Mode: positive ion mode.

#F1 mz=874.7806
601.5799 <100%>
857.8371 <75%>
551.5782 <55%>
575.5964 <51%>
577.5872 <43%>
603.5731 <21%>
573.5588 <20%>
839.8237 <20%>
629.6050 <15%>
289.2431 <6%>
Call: Tentative composition C55H104NO6+. Eluted at 68.3 min.

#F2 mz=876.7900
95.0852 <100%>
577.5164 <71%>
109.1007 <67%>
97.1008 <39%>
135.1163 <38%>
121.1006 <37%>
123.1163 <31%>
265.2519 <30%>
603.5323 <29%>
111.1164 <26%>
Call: Tentative composition C55H104NO6+. What was isolated is the M+2 isotope of that ion. Estimated probability 0.64. Eluted at 68.5 min.

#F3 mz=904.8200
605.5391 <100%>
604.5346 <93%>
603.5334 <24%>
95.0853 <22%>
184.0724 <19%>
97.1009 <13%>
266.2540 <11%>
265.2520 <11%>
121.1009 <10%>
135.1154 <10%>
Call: Ion formula C57H108NO6+; adduct and structure open. What was isolated is the M+2 isotope of that ion. Eluted at 68.6 min.

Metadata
Organism: Homo sapiens
Instrument: LTQ Orbitrap Velos
Preparation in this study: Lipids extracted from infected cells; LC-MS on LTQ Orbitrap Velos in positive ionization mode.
Material: cells
Method: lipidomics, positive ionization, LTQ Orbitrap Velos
Time: 72 h post-infection
Treatment: icSARS-CoV infection
Strain: 2B4
Dose: MOI 5
Dataset: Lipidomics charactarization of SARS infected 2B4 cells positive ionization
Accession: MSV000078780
